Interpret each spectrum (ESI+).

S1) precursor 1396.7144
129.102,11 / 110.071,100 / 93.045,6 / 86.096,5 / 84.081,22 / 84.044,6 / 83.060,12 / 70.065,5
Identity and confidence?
Likely formula C29H51N7O10S ([2M+NH4]+, ion C58H106N15O20S2+). Likely class: Polypeptides. This ion alone may not settle the call. Estimated probability 0.87. Retention 3.9 min.
Annotated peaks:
- 70.065 C4H8N+
- 83.060 C4H7N2+
- 84.044 C4H6NO+
- 84.081 C5H10N+
- 86.096 C5H12N+
- 93.045 C5H5N2+
- 110.071 C5H8N3+
- 129.102 C6H13N2O+

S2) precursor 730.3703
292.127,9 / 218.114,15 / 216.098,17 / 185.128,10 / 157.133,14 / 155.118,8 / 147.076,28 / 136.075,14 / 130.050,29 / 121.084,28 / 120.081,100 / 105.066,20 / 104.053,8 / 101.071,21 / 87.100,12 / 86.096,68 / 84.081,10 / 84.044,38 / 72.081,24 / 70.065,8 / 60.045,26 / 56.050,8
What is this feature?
Fragments with one fitting formula: 157.133 C8H17N2O+, 155.118 C8H15N2O+, 147.076 C5H11N2O3+, 136.075 C8H10NO+, 130.050 C5H8NO3+, 120.081 C8H10N+, 105.066 C3H9N2O2+, 101.071 C4H9N2O+, 86.096 C5H12N+, 84.081 C5H10N+, 84.044 C4H6NO+, 72.081 C4H10N+, 70.065 C4H8N+, 60.045 C2H6NO+, 56.050 C3H6N+. Possible markers: 120.081 (phenylalanine immonium), 86.096 (leucine or isoleucine immonium), 84.044 (glutamate or glutamine fragment). Retention 4.0 min.

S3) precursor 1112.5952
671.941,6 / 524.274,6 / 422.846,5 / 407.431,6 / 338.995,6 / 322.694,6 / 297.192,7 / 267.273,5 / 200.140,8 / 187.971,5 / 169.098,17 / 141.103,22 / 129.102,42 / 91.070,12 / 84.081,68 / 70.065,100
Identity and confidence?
Fragments with one fitting formula: 169.098 C8H13N2O2+, 141.103 C7H13N2O+, 129.102 C6H13N2O+, 84.081 C5H10N+, 70.065 C4H8N+. Possible markers: 84.081 (lysine or pipecolate immonium), 70.065 (proline immonium). Retention 4.1 min.

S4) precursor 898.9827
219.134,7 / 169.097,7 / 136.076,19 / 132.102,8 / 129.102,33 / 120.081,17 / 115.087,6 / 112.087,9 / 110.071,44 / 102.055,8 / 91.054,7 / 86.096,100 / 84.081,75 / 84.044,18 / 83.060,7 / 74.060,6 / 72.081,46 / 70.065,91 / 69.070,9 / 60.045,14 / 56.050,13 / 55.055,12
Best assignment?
Fragments with one fitting formula: 169.097 C8H13N2O2+, 136.076 C8H10NO+, 132.102 C6H14NO2+, 129.102 C6H13N2O+, 120.081 C8H10N+, 115.087 C5H11N2O+, 110.071 C5H8N3+, 102.055 C4H8NO2+, 91.054 C7H7+, 86.096 C5H12N+, 84.081 C5H10N+, 84.044 C4H6NO+, 83.060 C4H7N2+, 74.060 C3H8NO+, 72.081 C4H10N+, 70.065 C4H8N+, 69.070 C5H9+, 60.045 C2H6NO+, 56.050 C3H6N+, 55.055 C4H7+. Possible markers: 136.076 (tyrosine immonium), 120.081 (phenylalanine immonium), 110.071 (histidine immonium). Retention 4.6 min.

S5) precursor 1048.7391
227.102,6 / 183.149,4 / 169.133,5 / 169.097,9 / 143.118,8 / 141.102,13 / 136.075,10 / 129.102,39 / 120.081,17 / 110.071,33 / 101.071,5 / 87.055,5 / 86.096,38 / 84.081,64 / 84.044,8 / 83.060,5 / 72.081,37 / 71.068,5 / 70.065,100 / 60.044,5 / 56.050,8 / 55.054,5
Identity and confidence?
Fragments with one fitting formula: 169.133 C9H17N2O+, 169.097 C8H13N2O2+, 143.118 C7H15N2O+, 141.102 C7H13N2O+, 136.075 C8H10NO+, 129.102 C6H13N2O+, 120.081 C8H10N+, 110.071 C5H8N3+, 86.096 C5H12N+, 84.081 C5H10N+, 84.044 C4H6NO+, 83.060 C4H7N2+, 72.081 C4H10N+, 70.065 C4H8N+, 56.050 C3H6N+. Possible markers: 120.081 (phenylalanine immonium), 110.071 (histidine immonium), 86.096 (leucine or isoleucine immonium). Retention 4.6 min.

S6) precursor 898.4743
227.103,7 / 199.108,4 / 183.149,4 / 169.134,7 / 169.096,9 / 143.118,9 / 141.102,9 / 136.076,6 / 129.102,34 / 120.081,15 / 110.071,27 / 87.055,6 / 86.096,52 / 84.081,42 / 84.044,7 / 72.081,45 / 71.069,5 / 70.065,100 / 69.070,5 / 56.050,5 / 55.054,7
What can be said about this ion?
Fragments with one fitting formula: 169.134 C9H17N2O+, 143.118 C7H15N2O+, 141.102 C7H13N2O+, 136.076 C8H10NO+, 129.102 C6H13N2O+, 120.081 C8H10N+, 110.071 C5H8N3+, 87.055 C3H7N2O+, 86.096 C5H12N+, 84.081 C5H10N+, 84.044 C4H6NO+, 72.081 C4H10N+, 70.065 C4H8N+, 69.070 C5H9+, 56.050 C3H6N+, 55.054 C4H7+. Possible markers: 110.071 (histidine immonium), 86.096 (leucine or isoleucine immonium), 84.081 (lysine or pipecolate immonium). Retention 4.6 min.

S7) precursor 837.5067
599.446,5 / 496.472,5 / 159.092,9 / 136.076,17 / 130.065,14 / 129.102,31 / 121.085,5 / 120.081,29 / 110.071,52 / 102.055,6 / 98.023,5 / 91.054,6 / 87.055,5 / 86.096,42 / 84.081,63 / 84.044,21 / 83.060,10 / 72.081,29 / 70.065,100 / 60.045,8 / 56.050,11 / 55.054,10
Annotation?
Fragments with one fitting formula: 159.092 C10H11N2+, 136.076 C8H10NO+, 130.065 C9H8N+, 129.102 C6H13N2O+, 120.081 C8H10N+, 110.071 C5H8N3+, 102.055 C4H8NO2+, 91.054 C7H7+, 86.096 C5H12N+, 84.081 C5H10N+, 84.044 C4H6NO+, 83.060 C4H7N2+, 72.081 C4H10N+, 70.065 C4H8N+, 60.045 C2H6NO+, 56.050 C3H6N+, 55.054 C4H7+. Possible markers: 136.076 (tyrosine immonium), 120.081 (phenylalanine immonium), 110.071 (histidine immonium). Retention 5.0 min.

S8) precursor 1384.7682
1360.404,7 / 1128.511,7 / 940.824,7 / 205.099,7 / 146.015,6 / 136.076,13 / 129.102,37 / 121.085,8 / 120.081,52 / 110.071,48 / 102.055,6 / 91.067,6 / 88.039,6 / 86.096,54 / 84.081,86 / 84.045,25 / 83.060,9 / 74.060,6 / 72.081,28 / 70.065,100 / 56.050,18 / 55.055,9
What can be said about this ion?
Fragments with one fitting formula: 136.076 C8H10NO+, 129.102 C6H13N2O+, 120.081 C8H10N+, 110.071 C5H8N3+, 102.055 C4H8NO2+, 88.039 C3H6NO2+, 86.096 C5H12N+, 84.081 C5H10N+, 84.045 C4H6NO+, 83.060 C4H7N2+, 74.060 C3H8NO+, 72.081 C4H10N+, 70.065 C4H8N+, 56.050 C3H6N+, 55.055 C4H7+. Possible markers: 120.081 (phenylalanine immonium), 110.071 (histidine immonium), 86.096 (leucine or isoleucine immonium). Retention 5.0 min.

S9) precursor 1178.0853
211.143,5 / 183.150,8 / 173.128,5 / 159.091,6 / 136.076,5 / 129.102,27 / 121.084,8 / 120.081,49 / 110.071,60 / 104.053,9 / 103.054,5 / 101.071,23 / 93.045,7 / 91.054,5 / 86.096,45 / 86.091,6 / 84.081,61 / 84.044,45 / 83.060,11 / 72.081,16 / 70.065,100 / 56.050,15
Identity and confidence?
Fragments with one fitting formula: 159.091 C10H11N2+, 136.076 C8H10NO+, 129.102 C6H13N2O+, 120.081 C8H10N+, 110.071 C5H8N3+, 103.054 C8H7+, 101.071 C4H9N2O+, 93.045 C5H5N2+, 91.054 C7H7+, 86.096 C5H12N+, 84.081 C5H10N+, 84.044 C4H6NO+, 83.060 C4H7N2+, 72.081 C4H10N+, 70.065 C4H8N+, 56.050 C3H6N+. Possible markers: 120.081 (phenylalanine immonium), 110.071 (histidine immonium), 86.096 (leucine or isoleucine immonium). Retention 5.0 min.

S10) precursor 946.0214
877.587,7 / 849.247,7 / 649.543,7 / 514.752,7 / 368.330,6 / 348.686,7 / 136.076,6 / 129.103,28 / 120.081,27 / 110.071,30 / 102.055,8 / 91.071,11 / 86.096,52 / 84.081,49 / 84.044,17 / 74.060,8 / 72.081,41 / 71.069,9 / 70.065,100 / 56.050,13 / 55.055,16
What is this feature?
Fragments with one fitting formula: 129.103 C6H13N2O+, 120.081 C8H10N+, 110.071 C5H8N3+, 102.055 C4H8NO2+, 86.096 C5H12N+, 84.081 C5H10N+, 84.044 C4H6NO+, 74.060 C3H8NO+, 72.081 C4H10N+, 70.065 C4H8N+, 56.050 C3H6N+, 55.055 C4H7+. Possible markers: 120.081 (phenylalanine immonium), 110.071 (histidine immonium), 86.096 (leucine or isoleucine immonium). Retention 5.2 min.

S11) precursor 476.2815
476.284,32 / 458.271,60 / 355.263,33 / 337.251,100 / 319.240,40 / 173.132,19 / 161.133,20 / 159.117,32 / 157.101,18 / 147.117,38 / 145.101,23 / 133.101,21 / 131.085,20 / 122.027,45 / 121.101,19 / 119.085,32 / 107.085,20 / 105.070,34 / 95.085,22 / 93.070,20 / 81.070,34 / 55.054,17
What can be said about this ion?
Ion formula C27H42NO4S+; adduct and structure open. Likely class: Steroids and steroid derivatives. Estimated probability 0.98. Retention 5.2 min.
Annotated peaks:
- 55.054 C4H7+
- 81.070 C6H9+
- 93.070 C7H9+
- 95.085 C7H11+
- 105.070 C8H9+
- 107.085 C8H11+
- 119.085 C9H11+
- 121.101 C9H13+
- 122.027 C3H8NO2S+
- 131.085 C10H11+
- 133.101 C10H13+
- 145.101 C11H13+
- 147.117 C11H15+
- 157.101 C12H13+
- 159.117 C12H15+
- 161.133 C12H17+
- 173.132 C13H17+
- 355.263 C24H35O2+
- 458.271 C27H40NO3S+
- 476.284 C27H42NO4S+ precursor

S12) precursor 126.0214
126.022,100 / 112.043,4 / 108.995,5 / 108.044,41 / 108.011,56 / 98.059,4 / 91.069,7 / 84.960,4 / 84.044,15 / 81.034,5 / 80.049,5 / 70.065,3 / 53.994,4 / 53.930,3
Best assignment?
Ion formula C2H8NO3S+; adduct and structure open. May be an in-source fragment. Retention 5.3 min.

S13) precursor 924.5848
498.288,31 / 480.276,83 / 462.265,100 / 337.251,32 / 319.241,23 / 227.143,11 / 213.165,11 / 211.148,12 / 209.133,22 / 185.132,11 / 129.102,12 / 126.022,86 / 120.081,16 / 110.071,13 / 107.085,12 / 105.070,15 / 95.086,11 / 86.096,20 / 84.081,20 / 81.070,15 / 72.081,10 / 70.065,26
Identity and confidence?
Fragments with one fitting formula: 129.102 C6H13N2O+, 120.081 C8H10N+, 110.071 C5H8N3+, 107.085 C8H11+, 105.070 C8H9+, 95.086 C7H11+, 86.096 C5H12N+, 84.081 C5H10N+, 81.070 C6H9+, 72.081 C4H10N+, 70.065 C4H8N+. Possible markers: 120.081 (phenylalanine immonium), 86.096 (leucine or isoleucine immonium), 84.081 (lysine or pipecolate immonium). Retention 5.7 min.

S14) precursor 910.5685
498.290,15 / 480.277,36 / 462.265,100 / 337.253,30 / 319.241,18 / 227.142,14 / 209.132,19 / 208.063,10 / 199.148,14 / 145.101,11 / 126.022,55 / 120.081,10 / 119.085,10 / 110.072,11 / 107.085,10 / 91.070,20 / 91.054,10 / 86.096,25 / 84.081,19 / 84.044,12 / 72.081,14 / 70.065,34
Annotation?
Fragments with one fitting formula: 145.101 C11H13+, 120.081 C8H10N+, 119.085 C9H11+, 107.085 C8H11+, 91.054 C7H7+, 86.096 C5H12N+, 84.081 C5H10N+, 84.044 C4H6NO+, 72.081 C4H10N+, 70.065 C4H8N+. Possible markers: 86.096 (leucine or isoleucine immonium), 84.081 (lysine or pipecolate immonium), 70.065 (proline immonium). Retention 5.8 min.

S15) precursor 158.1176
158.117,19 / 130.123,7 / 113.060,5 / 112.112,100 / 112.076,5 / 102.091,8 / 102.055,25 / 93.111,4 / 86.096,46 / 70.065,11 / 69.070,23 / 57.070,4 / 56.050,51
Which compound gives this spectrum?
Likely formula C8H15NO2 ([M+H]+, ion C8H16NO2+). Estimated probability 0.86. Retention 6.8 min.
Annotated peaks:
- 56.050 C3H6N+
- 57.070 C4H9+
- 69.070 C5H9+
- 70.065 C4H8N+
- 86.096 C5H12N+
- 102.055 C4H8NO2+
- 102.091 C5H12NO+
- 112.076 C6H10NO+
- 112.112 C7H14N+
- 113.060 C6H9O2+
- 130.123 C7H16NO+
- 158.117 C8H16NO2+ precursor
Possible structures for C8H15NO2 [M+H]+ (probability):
- 2-(ethenylamino)-4-methylpentanoic acid, C=CNC(CC(C)C)C(=O)O (0.13)
- 2-methyl-4-(2-methylpropyl)-1,3-oxazolidin-5-one, CC(C)CC1NC(C)OC1=O (0.04)
- other (0.83)

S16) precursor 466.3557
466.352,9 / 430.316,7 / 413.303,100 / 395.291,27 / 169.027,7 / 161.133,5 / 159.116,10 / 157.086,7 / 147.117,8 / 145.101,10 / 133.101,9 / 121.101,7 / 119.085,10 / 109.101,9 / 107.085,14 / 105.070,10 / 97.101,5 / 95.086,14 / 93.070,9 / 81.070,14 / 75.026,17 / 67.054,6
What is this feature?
Fragments with one fitting formula: 161.133 C12H17+, 159.116 C12H15+, 145.101 C11H13+, 133.101 C10H13+, 121.101 C9H13+, 119.085 C9H11+, 109.101 C8H13+, 107.085 C8H11+, 105.070 C8H9+, 97.101 C7H13+, 95.086 C7H11+, 93.070 C7H9+, 81.070 C6H9+, 67.054 C5H7+. Retention 7.0 min.

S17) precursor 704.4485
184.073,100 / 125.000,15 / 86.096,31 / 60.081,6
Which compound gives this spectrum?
Tentatively the lipid PC 28:3;O2 (C36H66NO10P, [M+H]+). Estimated probability 0.66. Retention 8.2 min.
Annotated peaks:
- 60.081 C3H10N+
- 86.096 C5H12N+
- 125.000 C2H6O4P+
- 184.073 C5H15NO4P+

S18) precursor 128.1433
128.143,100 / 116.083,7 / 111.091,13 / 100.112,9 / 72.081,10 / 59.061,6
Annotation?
Likely formula C8H17N ([M+H]+, ion C8H18N+). Retention 9.8 min.

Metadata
Sample origin: Mus musculus
MS platform: Q Exactive
This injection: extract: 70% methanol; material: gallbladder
Dataset: BAAT knockout mouse metabolome
